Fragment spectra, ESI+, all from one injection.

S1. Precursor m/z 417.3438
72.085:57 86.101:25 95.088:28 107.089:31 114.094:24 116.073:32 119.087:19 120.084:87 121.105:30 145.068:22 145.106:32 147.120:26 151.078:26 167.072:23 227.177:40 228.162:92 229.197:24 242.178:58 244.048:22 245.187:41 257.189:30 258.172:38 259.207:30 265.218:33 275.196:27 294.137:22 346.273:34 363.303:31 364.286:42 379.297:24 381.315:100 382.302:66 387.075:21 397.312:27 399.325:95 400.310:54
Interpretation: Low-mass fragments fit 119.087 C9H11+, 116.073 C5H10NO2+. No confident formula. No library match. Retention time: 4.4 min.

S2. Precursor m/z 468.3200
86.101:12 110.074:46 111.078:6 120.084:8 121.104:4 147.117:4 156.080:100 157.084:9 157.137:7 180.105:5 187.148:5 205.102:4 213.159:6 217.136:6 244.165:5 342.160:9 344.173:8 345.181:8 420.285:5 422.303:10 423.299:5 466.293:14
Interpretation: No confident formula. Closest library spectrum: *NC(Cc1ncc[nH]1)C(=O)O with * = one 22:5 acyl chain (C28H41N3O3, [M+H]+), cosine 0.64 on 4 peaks; too weak to name it. Retention time: 4.3 min.

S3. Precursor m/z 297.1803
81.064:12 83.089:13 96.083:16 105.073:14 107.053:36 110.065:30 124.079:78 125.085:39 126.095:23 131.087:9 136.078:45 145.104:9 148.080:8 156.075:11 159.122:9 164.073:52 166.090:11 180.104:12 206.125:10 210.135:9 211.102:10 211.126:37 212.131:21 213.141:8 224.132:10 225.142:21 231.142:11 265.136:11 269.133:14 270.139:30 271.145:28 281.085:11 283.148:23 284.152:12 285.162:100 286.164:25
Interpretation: Low-mass fragments fit 131.087 C10H11+. No confident formula. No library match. Retention time: 4.4 min.

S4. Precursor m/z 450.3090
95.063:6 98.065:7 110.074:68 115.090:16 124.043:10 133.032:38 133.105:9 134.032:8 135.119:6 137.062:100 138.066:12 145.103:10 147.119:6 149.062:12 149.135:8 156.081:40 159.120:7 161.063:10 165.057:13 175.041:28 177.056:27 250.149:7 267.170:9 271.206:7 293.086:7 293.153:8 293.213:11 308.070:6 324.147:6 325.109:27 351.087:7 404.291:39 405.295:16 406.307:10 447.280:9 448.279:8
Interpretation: No confident formula. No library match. Retention time: 4.5 min.

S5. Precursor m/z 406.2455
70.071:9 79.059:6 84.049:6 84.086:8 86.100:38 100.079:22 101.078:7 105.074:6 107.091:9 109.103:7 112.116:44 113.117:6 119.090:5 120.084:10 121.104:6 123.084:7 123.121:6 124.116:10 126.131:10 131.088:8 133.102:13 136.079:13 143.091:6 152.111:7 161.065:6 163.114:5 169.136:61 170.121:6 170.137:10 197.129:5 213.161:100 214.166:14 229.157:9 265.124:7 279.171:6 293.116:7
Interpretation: Low-mass fragments fit 169.136 C9H17N2O+, 133.102 C10H13+, 109.103 C8H13+. No confident formula. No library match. Retention time: 4.2 min.

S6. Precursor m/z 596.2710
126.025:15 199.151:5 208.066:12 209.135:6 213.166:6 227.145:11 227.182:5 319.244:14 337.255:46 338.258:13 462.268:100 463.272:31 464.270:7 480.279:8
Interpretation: Formula candidates: C33H42NO7S+, score 0.12. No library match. Retention time: 4.1 min.

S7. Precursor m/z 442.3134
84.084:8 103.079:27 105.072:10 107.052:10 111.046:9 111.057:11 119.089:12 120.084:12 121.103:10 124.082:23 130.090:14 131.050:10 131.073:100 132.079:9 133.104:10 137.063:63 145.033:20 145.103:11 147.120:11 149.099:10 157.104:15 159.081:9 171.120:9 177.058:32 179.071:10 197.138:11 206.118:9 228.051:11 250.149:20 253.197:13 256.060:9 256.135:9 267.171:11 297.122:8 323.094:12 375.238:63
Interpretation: Low-mass fragments fit 145.103 C11H13+, 121.103 C9H13+, 111.057 C5H7N2O+, 111.046 C6H7O2+. No confident formula. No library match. Retention time: 4.6 min.

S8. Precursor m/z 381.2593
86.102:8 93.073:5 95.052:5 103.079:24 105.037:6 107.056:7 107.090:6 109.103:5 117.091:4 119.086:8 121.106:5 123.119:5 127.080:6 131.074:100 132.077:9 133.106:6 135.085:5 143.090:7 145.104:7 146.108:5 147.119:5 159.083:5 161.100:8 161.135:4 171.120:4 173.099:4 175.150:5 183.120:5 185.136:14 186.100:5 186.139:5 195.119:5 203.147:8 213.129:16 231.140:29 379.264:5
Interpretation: Low-mass fragments fit 119.086 C9H11+, 109.103 C8H13+. Formula candidates: C21H37N2O2S+, score 0.09. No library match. Retention time: 4.5 min.

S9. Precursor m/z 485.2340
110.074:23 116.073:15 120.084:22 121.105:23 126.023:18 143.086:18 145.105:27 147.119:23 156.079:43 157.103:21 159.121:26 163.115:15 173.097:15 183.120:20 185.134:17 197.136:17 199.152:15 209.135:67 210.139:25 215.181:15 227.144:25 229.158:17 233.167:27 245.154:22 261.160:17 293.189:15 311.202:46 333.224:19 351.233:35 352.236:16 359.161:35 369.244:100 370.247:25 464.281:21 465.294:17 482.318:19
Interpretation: Ion formula probably C24H38O8P+. Retention time: 4.5 min.

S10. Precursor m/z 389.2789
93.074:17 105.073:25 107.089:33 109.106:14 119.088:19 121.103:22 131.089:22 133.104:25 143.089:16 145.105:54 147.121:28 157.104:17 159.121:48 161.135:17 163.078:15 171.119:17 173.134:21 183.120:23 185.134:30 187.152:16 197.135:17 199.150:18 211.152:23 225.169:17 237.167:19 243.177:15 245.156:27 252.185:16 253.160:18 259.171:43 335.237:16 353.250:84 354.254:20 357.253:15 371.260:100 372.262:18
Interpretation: Precursor loses CH4O to 357.253. Low-mass fragments fit 121.103 C9H13+. No confident formula. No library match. Retention time: 4.7 min.

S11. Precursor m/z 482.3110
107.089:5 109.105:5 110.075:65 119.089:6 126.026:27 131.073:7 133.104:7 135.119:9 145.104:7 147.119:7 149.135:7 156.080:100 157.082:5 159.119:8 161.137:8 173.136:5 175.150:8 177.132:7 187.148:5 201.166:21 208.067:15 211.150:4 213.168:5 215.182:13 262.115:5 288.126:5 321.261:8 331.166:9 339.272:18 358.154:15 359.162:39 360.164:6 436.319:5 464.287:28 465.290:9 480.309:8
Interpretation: Low-mass fragments fit 149.135 C11H17+, 135.119 C10H15+. No confident formula. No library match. Retention time: 4.6 min.

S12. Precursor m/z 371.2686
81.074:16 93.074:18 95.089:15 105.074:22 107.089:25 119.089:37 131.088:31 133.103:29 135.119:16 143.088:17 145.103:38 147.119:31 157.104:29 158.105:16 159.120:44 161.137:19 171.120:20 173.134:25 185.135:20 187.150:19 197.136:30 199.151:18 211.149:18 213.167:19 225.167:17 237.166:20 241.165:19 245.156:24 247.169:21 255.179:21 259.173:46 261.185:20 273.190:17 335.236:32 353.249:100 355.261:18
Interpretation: Low-mass fragments fit 145.103 C11H13+, 133.103 C10H13+. No confident formula. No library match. Retention time: 4.7 min.

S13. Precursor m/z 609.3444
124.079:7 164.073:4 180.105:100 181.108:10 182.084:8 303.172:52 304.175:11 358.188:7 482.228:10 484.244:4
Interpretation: Ion formula probably C40H46N2NaO2+. This ion alone may not settle the call. Confidence 0.55. Retention time: 4.7 min.
Peak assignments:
180.105 = C10H14NO2+
303.172 = C20H24NaO+

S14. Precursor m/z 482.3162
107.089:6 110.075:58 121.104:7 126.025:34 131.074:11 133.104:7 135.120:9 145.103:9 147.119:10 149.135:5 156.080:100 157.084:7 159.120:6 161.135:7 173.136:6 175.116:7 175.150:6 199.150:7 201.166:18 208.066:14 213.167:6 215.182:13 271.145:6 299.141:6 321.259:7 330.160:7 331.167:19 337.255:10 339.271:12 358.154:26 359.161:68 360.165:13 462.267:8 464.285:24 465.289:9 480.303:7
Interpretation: Low-mass fragments fit 149.135 C11H17+, 145.103 C11H13+. No confident formula. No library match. Retention time: 4.6 min.

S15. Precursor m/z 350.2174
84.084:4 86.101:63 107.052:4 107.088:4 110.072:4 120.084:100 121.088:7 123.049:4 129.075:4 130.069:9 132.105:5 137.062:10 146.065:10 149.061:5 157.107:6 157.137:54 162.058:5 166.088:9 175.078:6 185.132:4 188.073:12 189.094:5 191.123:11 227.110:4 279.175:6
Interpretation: Ion formula probably C20H32NO2S+. A better scan would help confirm this. Confidence 0.81. Retention time: 3.7 min.
Peak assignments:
107.052 = C4H11OS+
120.084 = C5H14NS+
123.049 = C4H11O2S+
129.075 = C7H13S+
130.069 = C6H12NS+
137.062 = C8H9O2+
146.065 = C6H12NOS+
149.061 = C9H9O2+
157.107 = C9H17S+
162.058 = C6H12NO2S+
166.088 = C9H12NO2+
175.078 = C11H11O2+
188.073 = C11H10NO2+
189.094 = C9H17O2S+
227.110 = C12H19O2S+

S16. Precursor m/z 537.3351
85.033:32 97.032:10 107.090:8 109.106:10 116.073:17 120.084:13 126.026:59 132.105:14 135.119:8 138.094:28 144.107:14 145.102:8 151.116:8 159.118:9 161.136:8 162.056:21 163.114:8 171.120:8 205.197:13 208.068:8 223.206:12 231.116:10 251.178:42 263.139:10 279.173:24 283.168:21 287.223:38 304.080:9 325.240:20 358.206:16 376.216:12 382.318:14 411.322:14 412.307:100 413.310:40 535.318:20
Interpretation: Low-mass fragments fit 159.118 C12H15+, 145.102 C11H13+, 135.119 C10H15+. No confident formula. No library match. Retention time: 4.8 min.

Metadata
Species: Mus musculus
Instrument: impact
Method: LC-MS C18 positive ESI, maXis Impact
Latitude and longitude as deposited: 32.84 N, 117.26 W
Material: feces
Health: healthy
Time: day 35 post-infection
Extract: 50% methanol
Treatment: uninfected control
Infection phase: post
Keywords: Chagas, fecal, Trypanosoma cruzi
